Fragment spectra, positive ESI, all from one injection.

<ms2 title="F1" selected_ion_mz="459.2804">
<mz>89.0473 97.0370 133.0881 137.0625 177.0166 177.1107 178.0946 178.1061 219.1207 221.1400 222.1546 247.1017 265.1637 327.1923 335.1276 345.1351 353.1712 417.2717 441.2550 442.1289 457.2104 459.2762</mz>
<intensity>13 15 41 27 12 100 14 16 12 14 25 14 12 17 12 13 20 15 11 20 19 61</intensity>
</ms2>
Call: Likely decaethylene glycol, OCCOCCOCCOCCOCCOCCOCCOCCOCCOCCO (C20H42O11, [M+H]+). Observed at 2.7 min.

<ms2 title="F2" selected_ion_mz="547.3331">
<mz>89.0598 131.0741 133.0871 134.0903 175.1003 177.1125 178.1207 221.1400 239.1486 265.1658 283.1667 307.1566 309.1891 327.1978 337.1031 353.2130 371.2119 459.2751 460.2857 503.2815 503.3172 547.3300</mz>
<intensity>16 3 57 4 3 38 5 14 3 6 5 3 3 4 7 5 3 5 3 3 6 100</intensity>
<assignment>"C4H9O2+" "" "C6H13O3+" "" "" "C8H17O4+" "" "C10H21O5+" "C10H23O6+" "C12H25O6+" "C19H23O2+" "" "C14H29O7+" "" "" "" "" "" "" "" "" "C24H51O13+ (precursor)"</assignment>
</ms2>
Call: Tentatively dodecaethylene glycol, OCCOCCOCCOCCOCCOCCOCCOCCOCCOCCOCCOCCO (C24H50O13, [M+H]+). Likely class: Organooxygen compounds. Observed at 2.8 min.
Candidates for C24H50O13 [M+H]+, with the chance of each: dodecaethylene glycol, OCCOCCOCCOCCOCCOCCOCCOCCOCCOCCOCCOCCO, p=68%; none of these, p=32%

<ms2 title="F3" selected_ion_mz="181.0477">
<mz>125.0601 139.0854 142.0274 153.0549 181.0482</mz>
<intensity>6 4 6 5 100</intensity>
<assignment>"C7H9O2+ loss of C2O2" "" "" "C8H9O3+ loss of CO" "C9H9O4+ (precursor)"</assignment>
</ms2>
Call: Tentative composition C9H9O4+. This scan alone may not settle the call. Observed at 2.9 min.
Candidates for C9H8O4 [M+H]+, with the chance of each: 7-methylidene-1,3a-dihydrofuro[3,4-c]oxepine-3,4-dione, C=C1C=C2COC(=O)C2C(=O)OC1, p=19%; none of these, p=81%

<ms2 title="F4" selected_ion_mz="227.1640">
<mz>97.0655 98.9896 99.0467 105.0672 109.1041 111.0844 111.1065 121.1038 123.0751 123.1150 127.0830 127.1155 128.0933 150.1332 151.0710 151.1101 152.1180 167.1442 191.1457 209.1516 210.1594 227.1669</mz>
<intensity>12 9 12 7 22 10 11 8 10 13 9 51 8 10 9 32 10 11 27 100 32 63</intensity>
<assignment>"C6H9O+ loss of C7H14O2" "" "" "" "" "" "" "" "" "" "" "" "" "" "" "C10H15O+ loss of C3H8O2" "" "C11H19O+ loss of C2H4O2" "" "C13H21O2+ loss of H2O" "" "C13H23O3+ (precursor)"</assignment>
</ms2>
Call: Ion C13H23O3+, likely [M+H]+ of C13H22O3; structure open. Observed at 2.9 min.

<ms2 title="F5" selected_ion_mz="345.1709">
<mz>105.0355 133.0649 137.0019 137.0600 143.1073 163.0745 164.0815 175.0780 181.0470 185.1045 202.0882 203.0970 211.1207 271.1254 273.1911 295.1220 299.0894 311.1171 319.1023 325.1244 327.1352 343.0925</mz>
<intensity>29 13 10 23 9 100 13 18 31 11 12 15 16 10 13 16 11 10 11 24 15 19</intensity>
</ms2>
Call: The ion is C20H25O5+. This scan alone may not settle the call. Some main peaks are unassigned, so the spectrum may be mixed. Observed at 3.0 min.

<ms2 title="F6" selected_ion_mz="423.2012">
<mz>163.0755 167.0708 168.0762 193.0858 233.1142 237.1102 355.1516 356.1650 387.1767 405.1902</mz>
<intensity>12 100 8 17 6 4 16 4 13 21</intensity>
<assignment>"C10H11O2+" "C9H11O3+" "" "C11H13O3+" "" "C13H17O4+ loss of C9H14O4" "C21H23O5+ loss of CH8O3" "" "C22H27O6+ loss of 2 H2O" "C22H29O7+ loss of H2O"</assignment>
</ms2>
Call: Tentatively 5,5'-Dimethoxysecoisolariciresinol, COc1cc(CC(CO)C(CO)Cc2cc(OC)c(O)c(OC)c2)cc(OC)c1O (C22H30O8, [M+H]+). Likely class: Dibenzylbutane lignans. Observed at 3.0 min.
Candidates for C22H30O8 [M+H]+, with the chance of each: 5,5'-Dimethoxysecoisolariciresinol, COc1cc(CC(CO)C(CO)Cc2cc(OC)c(O)c(OC)c2)cc(OC)c1O, p=57%; none of these, p=43%

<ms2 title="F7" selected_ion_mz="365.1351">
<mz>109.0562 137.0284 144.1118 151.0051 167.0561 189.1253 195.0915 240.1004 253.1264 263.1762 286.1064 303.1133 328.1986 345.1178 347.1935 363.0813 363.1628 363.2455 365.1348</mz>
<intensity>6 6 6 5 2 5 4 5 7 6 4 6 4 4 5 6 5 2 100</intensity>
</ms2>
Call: The ion is C20H22NaO5+. Another ion of the same compound would help confirm this. Observed at 3.1 min.

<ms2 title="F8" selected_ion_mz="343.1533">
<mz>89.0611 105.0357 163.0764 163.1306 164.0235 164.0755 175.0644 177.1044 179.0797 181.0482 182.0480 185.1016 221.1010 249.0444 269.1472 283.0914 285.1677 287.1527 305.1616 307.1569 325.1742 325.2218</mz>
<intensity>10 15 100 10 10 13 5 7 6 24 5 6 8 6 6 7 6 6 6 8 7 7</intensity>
<assignment>"" "" "C10H11O2+ loss of C10H12O3" "" "" "" "" "" "" "C9H9O4+ loss of C11H14O" "" "" "" "" "" "" "" "" "" "" "" ""</assignment>
</ms2>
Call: Tentatively Di(propylene glycol) dibenzoate, CC(COCC(C)OC(=O)c1ccccc1)OC(=O)c1ccccc1 (C20H22O5, [M+H]+). Observed at 3.1 min.
Candidates for C20H22O5 [M+H]+, with the chance of each: Di(propylene glycol) dibenzoate, CC(COCC(C)OC(=O)c1ccccc1)OC(=O)c1ccccc1, p=52%; 2-(2-benzoyloxypropoxy)propyl benzoate, CC(COC(=O)c1ccccc1)OCC(C)OC(=O)c1ccccc1, p=4%; 3-(2-benzoyloxypropoxy)propyl benzoate, CC(COCCCOC(=O)c1ccccc1)OC(=O)c1ccccc1, p=3%; none of these, p=41%

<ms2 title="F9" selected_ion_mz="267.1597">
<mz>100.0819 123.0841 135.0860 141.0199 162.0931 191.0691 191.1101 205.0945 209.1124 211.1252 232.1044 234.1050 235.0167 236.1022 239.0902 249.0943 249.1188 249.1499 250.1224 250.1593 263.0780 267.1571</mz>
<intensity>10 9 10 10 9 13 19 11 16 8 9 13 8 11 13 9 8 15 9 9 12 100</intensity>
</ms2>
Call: Tentative composition C15H23O4+. This scan alone may not settle the call. Observed at 3.1 min.

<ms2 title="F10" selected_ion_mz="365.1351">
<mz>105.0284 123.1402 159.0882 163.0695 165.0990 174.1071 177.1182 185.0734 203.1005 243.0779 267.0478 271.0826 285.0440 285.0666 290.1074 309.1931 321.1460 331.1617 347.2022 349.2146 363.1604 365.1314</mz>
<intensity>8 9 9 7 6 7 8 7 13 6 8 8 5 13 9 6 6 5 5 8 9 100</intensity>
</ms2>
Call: Neutral losses: CO2 to 321.1460, C6H12O6 to 185.0734. Observed at 3.1 min.

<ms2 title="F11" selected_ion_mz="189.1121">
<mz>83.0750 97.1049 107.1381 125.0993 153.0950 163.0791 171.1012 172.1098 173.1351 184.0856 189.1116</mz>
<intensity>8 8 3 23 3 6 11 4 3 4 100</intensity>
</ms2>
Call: The ion is C9H17O4+. This scan alone may not settle the call. Observed at 3.1 min.

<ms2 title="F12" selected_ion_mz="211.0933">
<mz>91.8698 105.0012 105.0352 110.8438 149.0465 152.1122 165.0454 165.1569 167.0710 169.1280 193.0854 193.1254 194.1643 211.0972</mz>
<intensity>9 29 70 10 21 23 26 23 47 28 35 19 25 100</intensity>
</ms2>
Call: Tentative composition C11H15O4+. This scan alone may not settle the call. Observed at 3.1 min.

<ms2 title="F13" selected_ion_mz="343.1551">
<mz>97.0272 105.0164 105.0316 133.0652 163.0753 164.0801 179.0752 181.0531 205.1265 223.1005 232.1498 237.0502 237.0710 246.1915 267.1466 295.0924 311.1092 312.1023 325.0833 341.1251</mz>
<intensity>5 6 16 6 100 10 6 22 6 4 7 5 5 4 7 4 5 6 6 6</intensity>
<assignment>"C5H5O2+" "" "" "C9H9O+" "C10H11O2+ loss of C10H12O3" "" "" "" "" "" "" "" "" "" "" "" "" "" "" ""</assignment>
</ms2>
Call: Likely Di(propylene glycol) dibenzoate, CC(COCC(C)OC(=O)c1ccccc1)OC(=O)c1ccccc1 or a close isomer (C20H22O5, [M+H]+). Observed at 3.1 min.
Candidates for C20H22O5 [M+H]+, with the chance of each: Di(propylene glycol) dibenzoate, CC(COCC(C)OC(=O)c1ccccc1)OC(=O)c1ccccc1, p=47%; none of these, p=53%

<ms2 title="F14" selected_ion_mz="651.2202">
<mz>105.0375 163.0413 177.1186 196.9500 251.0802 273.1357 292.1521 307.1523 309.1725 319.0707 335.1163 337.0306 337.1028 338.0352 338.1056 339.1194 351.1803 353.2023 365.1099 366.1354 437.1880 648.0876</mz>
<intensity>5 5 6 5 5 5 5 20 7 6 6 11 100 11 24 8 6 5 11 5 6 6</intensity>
<assignment>"" "" "" "" "" "C13H21O6+" "" "" "C17H25O5+" "C21H12NaO2+" "C17H19O7+" "" "" "" "" "" "" "" "" "" "" ""</assignment>
</ms2>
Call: The ion is C36H36NaO10+. This scan alone may not settle the call. Observed at 3.1 min.

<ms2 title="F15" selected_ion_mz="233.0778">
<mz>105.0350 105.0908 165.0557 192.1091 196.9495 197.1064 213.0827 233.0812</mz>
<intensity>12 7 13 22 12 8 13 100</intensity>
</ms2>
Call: Tentative composition C11H14NaO4+. Another ion of the same compound would help confirm this. Observed at 3.1 min.

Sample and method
Organism or sample type: Homo sapiens
Instrument: maXis
Treatment: decomposition of donor body outdoors
Method: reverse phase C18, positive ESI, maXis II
Material: skin swab
Extract: 80% methanol
Clinical group: deceased
Project: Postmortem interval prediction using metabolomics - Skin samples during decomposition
